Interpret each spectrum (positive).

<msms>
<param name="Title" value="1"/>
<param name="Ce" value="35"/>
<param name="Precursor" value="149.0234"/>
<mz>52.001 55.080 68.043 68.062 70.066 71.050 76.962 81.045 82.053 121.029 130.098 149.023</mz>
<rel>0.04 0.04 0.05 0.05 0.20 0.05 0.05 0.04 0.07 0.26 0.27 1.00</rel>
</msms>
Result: Losses from the precursor: CO to 121.029. Low-mass fragments fit 71.050 C4H7O+, 70.066 C4H8N+. Commonly read as 70.066 (proline immonium), though other structures fit. RT 1012 s.

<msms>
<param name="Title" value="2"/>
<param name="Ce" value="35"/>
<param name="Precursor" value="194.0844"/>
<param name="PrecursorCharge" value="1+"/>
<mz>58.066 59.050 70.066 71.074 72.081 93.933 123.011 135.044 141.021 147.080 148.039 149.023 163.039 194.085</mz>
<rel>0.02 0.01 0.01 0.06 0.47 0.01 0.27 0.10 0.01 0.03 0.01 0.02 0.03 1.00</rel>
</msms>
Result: Tentatively 3-[2-hydroxypropyl(methyl)amino]propane-1-sulfonic acid, CC(O)CN(C)CCCS(=O)(=O)O or a related isomer (C7H17NO4S, [M+H-H2O]+). Estimated probability 0.50. RT 1018 s.
Annotated peaks: 72.081 C4H10N+; 123.011 C3H7O3S+ (loss of C4H9N); 194.085 C7H16NO3S+ precursor
Structure candidates for C7H17NO4S [M+H-H2O]+, most likely first: 3-[2-hydroxypropyl(methyl)amino]propane-1-sulfonic acid, CC(O)CN(C)CCCS(=O)(=O)O, p=27%; C[N+](C)(CCO)CCCS(=O)(=O)[O-], p=3%; none of these, p=70%

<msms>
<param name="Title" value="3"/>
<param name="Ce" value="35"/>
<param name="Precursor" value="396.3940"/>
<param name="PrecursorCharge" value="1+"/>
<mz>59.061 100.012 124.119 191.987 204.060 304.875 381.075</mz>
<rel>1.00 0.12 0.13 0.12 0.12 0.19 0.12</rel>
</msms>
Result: Low-mass fragments fit 59.061 C2H7N2+. Tentative formulas, best first: C24H50N3O+ (score 0.09, explains 31%). RT 1019 s.

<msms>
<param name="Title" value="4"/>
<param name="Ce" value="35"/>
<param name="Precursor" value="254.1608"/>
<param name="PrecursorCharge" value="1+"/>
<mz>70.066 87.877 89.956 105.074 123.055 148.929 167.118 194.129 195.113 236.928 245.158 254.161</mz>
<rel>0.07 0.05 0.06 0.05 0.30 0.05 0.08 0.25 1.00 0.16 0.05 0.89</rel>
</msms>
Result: Tentatively Verpacamide A, NC(N)=NCCCC1NC(=O)C2CCCN2C1=O or a related isomer (C11H19N5O2, [M+H]+). Estimated probability 0.54. RT 1021 s.
Annotated peaks: 70.066 C4H8N+; 123.055 C6H7N2O+; 167.118 C9H15N2O+ (loss of C2H5N3O); 194.129 C10H16N3O+ (loss of CH4N2O); 195.113 C10H15N2O2+ (loss of CH5N3); 254.161 C11H20N5O2+ precursor
Structure candidates for C11H19N5O2 [M+H]+, most likely first: Verpacamide A, NC(N)=NCCCC1NC(=O)C2CCCN2C1=O, p=54%; none of these, p=46%

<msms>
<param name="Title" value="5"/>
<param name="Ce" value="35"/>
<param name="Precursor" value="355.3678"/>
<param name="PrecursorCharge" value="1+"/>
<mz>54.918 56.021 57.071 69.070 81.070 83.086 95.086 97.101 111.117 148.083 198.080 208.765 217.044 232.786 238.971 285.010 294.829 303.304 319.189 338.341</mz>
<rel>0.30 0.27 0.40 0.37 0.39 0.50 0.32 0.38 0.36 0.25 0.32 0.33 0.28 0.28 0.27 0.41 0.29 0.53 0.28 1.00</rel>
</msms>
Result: Ion formula probably C22H47N2O+. Some main peaks are unassigned, so the spectrum may be mixed. RT 1023 s.

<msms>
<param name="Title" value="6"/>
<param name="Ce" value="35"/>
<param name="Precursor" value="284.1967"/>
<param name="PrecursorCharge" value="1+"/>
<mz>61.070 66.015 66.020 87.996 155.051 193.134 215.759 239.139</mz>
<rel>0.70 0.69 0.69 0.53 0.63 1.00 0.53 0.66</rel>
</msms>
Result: Ion formula probably C14H26N3O3+. A better scan would help confirm this. Some main peaks are unassigned, so the spectrum may be mixed. RT 1030 s.

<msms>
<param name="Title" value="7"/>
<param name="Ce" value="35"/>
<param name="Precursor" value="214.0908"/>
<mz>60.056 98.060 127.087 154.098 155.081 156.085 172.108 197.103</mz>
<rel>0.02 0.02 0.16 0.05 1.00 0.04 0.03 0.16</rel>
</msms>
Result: Ion formula probably C7H18NO4S+. What was isolated is the M+2 isotope of that ion. The spectrum may be mixed. RT 1035 s.

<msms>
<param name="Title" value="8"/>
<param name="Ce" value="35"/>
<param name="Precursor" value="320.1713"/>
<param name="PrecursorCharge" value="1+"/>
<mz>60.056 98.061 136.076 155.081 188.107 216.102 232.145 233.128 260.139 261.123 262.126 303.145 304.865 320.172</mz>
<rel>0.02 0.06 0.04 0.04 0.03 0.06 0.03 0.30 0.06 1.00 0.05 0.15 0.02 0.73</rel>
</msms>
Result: Tentatively N=C(N)NCCCC1NC(=O)C(Cc2ccc(O)cc2)NC1=O or a related isomer (C15H21N5O3, [M+H]+). Estimated probability 0.67. RT 1039 s.
Annotated peaks: 98.061 C5H8NO+; 155.081 C7H11N2O2+; 216.102 C13H14NO2+; 233.128 C13H17N2O2+ (loss of C2H5N3O); 260.139 C14H18N3O2+ (loss of CH4N2O); 261.123 C14H17N2O3+ (loss of CH5N3); 303.145 C15H19N4O3+ (loss of NH3); 320.172 C15H22N5O3+ precursor
Structure candidates for C15H21N5O3 [M+H]+, most likely first: N=C(N)NCCCC1NC(=O)C(Cc2ccc(O)cc2)NC1=O, p=67%; none of these, p=33%

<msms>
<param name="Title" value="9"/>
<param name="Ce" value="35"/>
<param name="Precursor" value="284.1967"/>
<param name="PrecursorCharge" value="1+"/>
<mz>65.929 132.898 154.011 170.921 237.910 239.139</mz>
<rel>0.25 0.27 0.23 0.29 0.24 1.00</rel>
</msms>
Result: Ion formula probably C14H26N3O3+. A better scan would help confirm this. RT 1050 s.

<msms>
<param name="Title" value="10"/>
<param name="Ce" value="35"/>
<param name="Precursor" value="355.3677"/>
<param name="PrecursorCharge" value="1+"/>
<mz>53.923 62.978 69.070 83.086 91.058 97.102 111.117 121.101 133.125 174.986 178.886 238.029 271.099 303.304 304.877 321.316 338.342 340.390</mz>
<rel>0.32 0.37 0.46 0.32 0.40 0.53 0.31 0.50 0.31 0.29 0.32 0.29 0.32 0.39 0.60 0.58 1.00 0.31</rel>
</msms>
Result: Ion formula probably C22H47N2O+. Some main peaks are unassigned, so the spectrum may be mixed. RT 1055 s.

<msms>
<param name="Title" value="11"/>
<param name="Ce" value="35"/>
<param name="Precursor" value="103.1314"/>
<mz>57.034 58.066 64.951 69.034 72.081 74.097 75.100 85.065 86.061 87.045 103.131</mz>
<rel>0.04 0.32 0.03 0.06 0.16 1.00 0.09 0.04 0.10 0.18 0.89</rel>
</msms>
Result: [M+H]+ of C6H15N; best candidate, uncertain: Triethylamine, CCN(CC)CC. What was isolated is the M+1 isotope of that ion. Estimated probability 0.52. RT 1056 s.

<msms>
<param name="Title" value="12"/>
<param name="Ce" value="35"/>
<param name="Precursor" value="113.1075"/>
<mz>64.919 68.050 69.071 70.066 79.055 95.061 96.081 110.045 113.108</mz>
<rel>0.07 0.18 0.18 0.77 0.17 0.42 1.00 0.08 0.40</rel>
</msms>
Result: Ion C6H13N2+, likely [M+H]+ of C6H12N2; structure open. Estimated probability 0.88. RT 1058 s.
Annotated peaks: 68.050 C4H6N+ (loss of C2H7N); 69.071 C5H9+ (loss of CH4N2); 70.066 C4H8N+ (loss of C2H5N); 96.081 C6H10N+ (loss of NH3); 113.108 C6H13N2+ precursor

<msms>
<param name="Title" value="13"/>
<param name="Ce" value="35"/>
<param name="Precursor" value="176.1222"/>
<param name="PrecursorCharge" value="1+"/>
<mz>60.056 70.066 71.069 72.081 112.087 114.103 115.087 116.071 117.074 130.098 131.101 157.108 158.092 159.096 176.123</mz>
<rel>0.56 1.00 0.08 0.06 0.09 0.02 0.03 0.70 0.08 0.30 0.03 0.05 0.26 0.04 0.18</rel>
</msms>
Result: [M+H]+ of C6H14N4O2; best candidate, uncertain: Arginine, NC(N)=NCCCC(N)C(=O)O. Class: Carboxylic acids and derivatives. What was isolated is the M+1 isotope of that ion. Estimated probability 0.65. RT 1059 s.

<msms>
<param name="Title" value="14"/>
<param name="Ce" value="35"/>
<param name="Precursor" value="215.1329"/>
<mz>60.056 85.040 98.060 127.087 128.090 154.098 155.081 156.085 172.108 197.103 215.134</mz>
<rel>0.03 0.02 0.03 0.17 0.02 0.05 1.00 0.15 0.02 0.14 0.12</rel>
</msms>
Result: Ion C8H16N5O2+, likely [M+H]+ of C8H15N5O2; structure open. What was isolated is the M+1 isotope of that ion. Estimated probability 0.93. RT 1059 s.

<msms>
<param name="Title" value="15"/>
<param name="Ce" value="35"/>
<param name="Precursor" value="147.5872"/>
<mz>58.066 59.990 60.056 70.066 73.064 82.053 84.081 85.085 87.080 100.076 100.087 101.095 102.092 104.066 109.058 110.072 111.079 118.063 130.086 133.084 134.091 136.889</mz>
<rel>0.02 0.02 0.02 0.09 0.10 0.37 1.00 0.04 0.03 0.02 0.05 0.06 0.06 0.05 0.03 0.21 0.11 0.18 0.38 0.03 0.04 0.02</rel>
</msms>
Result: No confident match or formula. The spectrum may be mixed. RT 1064 s.

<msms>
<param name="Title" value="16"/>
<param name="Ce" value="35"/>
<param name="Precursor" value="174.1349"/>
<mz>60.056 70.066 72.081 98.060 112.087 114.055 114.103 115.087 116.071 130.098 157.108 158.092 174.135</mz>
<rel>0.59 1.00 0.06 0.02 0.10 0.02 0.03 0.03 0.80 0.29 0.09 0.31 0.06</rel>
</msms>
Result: Ion C6H16N5O+, likely [M+H]+ of C6H15N5O; structure open. Estimated probability 0.84. RT 1071 s.
Annotated peaks: 70.066 C4H8N+; 72.081 C4H10N+; 112.087 C5H10N3+ (loss of CH6N2O); 130.098 C5H12N3O+ (loss of CH4N2); 157.108 C6H13N4O+ (loss of NH3); 174.135 C6H16N5O+ precursor
Structure candidates for C6H15N5O [M+H]+, most likely first: 2-amino-5-carbamimidamidopentanimidic acid, N=C(N)NCCCC(N)C(N)=O, p=17%; none of these, p=83%

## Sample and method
Species: Bacteroides fragilis
Mass spectrometer: Thermo Q-Exactive HF
Preparation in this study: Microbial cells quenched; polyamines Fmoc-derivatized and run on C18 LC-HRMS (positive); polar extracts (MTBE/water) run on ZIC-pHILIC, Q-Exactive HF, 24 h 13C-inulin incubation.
This injection: treatment: 13C-labelled inulin tracer; time: 24 h; strain: ATCC 25285; method: HILIC-HRMS; material: microbial cells
Study: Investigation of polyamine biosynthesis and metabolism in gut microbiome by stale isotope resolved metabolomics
